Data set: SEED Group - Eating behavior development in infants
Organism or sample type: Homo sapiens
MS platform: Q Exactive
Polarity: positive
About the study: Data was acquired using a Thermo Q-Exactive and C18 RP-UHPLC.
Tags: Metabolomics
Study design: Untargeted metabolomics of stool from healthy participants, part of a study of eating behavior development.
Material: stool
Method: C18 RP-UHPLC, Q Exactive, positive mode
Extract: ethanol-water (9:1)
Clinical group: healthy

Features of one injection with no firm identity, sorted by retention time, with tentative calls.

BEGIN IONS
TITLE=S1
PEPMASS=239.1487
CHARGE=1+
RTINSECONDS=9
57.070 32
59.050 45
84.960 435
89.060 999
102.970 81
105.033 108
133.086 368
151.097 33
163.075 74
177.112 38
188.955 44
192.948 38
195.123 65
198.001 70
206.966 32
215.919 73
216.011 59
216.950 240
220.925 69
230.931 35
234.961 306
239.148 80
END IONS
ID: [M+H]+ of C10H22O6, probably pentaethylene glycol, OCCOCCOCCOCCOCCO. Class: Organooxygen compounds.
Possible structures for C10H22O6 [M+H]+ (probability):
- pentaethylene glycol, OCCOCCOCCOCCOCCO: 0.85
- not listed: 0.15
Annotated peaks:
- m/z 59.050 C3H7O+ (C7H16O5 lost)
- m/z 89.060 C4H9O2+ (*CCOCCO)
- m/z 105.033 C7H5O+ (C3H18O5 lost)
- m/z 195.123 C8H19O5+ (C2H4O lost)
- m/z 239.148 C10H23O6+ precursor

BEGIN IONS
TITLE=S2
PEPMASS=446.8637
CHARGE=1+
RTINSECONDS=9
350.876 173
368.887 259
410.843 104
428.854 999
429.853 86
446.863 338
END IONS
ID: Likely inorganic or metal-containing ion.

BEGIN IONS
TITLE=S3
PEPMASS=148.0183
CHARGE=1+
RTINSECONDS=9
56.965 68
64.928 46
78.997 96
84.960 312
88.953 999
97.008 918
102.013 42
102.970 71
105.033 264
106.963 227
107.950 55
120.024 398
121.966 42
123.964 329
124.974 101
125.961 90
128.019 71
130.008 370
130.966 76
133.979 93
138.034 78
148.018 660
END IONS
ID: Losses from the precursor: H2O to 130.008, CO to 120.024.

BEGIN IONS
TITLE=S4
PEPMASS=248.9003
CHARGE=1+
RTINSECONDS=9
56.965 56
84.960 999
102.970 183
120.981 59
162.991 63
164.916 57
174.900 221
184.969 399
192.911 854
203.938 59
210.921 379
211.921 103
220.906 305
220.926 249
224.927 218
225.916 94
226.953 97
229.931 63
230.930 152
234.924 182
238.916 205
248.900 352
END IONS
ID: Likely inorganic or metal-containing ion.

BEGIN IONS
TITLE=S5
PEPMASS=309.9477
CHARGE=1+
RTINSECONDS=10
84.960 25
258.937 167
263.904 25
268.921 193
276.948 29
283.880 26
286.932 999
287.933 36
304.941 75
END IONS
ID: Likely inorganic or metal-containing ion.

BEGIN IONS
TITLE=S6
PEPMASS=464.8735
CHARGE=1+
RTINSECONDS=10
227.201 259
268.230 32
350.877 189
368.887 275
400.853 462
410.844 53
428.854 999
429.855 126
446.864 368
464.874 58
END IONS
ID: Likely inorganic or metal-containing ion.

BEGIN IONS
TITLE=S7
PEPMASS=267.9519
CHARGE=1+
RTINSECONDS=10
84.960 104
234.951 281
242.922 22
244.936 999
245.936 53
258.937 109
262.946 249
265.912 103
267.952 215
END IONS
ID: Likely inorganic or metal-containing ion.

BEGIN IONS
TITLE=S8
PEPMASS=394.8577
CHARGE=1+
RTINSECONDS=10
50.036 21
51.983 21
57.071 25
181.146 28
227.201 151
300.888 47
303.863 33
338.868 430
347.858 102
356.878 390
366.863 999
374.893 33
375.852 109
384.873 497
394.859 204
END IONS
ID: Likely inorganic or metal-containing ion.

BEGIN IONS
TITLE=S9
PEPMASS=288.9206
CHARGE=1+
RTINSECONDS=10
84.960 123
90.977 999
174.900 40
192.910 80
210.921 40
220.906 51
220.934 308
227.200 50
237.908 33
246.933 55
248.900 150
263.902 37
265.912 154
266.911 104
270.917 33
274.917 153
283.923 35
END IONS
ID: Likely inorganic or metal-containing ion.

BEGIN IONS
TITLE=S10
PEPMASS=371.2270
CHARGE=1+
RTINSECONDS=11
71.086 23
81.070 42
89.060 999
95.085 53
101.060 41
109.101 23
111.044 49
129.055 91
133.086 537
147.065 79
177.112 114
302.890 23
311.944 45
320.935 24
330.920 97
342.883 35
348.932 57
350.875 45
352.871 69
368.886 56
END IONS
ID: [M+H]+ of C16H34O9; probably Octaethylene glycol, OCCOCCOCCOCCOCCOCCOCCOCCO or a near isomer. Class: Organooxygen compounds.
Possible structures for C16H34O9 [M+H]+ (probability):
- Octaethylene glycol, OCCOCCOCCOCCOCCOCCOCCOCCO: 0.36
- not listed: 0.64
Annotated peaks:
- m/z 81.070 C6H9+
- m/z 89.060 C4H9O2+
- m/z 95.085 C7H11+
- m/z 101.060 C5H9O2+
- m/z 111.044 C6H7O2+
- m/z 129.055 C6H9O3+
- m/z 147.065 C6H11O4+
- m/z 177.112 C8H17O4+ (C8H18O5 lost)

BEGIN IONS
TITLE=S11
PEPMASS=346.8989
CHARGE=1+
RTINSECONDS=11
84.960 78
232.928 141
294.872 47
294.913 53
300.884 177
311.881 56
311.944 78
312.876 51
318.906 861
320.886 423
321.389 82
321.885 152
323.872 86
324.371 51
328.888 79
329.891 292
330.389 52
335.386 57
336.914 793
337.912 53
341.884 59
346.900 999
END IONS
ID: Likely inorganic or metal-containing ion.

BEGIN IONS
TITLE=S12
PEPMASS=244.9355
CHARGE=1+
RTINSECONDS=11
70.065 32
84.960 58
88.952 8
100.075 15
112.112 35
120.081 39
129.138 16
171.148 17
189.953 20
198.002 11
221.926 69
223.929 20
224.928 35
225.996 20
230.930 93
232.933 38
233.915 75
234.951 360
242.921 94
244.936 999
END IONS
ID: Likely inorganic or metal-containing ion.

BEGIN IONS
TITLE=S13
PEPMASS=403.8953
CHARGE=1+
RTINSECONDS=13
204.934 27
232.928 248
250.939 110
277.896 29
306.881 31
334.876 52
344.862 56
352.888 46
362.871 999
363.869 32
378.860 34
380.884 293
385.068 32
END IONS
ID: Likely inorganic or metal-containing ion.

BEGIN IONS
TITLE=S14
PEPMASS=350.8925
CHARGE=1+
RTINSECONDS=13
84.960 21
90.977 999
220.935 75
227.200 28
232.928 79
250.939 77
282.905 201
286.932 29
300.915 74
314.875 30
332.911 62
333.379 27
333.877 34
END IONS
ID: Likely inorganic or metal-containing ion.

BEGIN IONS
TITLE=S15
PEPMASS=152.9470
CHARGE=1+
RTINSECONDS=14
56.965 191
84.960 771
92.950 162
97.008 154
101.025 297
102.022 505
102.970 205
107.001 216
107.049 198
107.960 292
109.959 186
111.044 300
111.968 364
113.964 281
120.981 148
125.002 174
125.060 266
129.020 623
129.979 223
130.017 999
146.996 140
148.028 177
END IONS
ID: Not annotated.

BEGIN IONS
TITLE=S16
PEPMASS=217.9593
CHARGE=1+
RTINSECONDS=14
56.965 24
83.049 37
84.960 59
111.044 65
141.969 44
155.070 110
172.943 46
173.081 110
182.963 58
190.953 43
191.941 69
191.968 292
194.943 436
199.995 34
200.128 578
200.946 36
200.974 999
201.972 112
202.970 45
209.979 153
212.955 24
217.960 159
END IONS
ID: Likely inorganic or metal-containing ion.

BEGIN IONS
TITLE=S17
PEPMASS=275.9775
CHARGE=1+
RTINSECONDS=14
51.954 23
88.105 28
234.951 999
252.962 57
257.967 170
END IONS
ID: Likely inorganic or metal-containing ion.

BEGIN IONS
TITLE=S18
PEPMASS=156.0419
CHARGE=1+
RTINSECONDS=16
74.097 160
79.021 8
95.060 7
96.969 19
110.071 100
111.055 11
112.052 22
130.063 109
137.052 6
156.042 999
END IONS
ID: Losses from the precursor: CO2 to 112.052, C3H9N to 96.969.

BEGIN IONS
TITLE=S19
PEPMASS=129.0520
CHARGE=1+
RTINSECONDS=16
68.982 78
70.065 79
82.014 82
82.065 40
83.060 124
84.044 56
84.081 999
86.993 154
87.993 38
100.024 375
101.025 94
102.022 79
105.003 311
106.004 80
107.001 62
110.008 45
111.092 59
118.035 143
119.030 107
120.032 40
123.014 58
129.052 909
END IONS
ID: By mass alone: 84.044 C4H6NO+, 83.060 C4H7N2+.

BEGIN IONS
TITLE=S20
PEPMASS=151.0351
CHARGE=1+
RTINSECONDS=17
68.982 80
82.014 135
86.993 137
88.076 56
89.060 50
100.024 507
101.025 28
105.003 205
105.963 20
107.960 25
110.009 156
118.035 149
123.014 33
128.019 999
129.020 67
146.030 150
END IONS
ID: Reads as magnesium adduct ion (MgC5H7N2O2+).

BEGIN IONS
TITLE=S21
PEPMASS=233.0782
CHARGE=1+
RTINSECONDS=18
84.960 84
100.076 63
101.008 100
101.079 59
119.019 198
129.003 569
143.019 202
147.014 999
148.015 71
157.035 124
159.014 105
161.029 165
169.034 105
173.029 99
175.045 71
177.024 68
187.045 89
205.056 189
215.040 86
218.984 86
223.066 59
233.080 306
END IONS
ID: Tentative composition C11H14NaO4+. This ion alone may not settle the call. Much of the strong signal is not assigned to this ion.

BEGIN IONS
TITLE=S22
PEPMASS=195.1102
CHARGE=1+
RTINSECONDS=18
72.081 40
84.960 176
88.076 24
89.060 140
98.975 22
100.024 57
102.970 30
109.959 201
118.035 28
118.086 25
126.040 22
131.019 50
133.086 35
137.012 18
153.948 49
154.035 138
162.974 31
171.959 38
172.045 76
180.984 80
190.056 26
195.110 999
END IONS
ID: By mass alone: 118.086 C5H12NO2+, 89.060 C4H9O2+, 88.076 C4H10NO+, 72.081 C4H10N+. Commonly read as 89.060 (polyethylene glycol unit), though other structures fit.
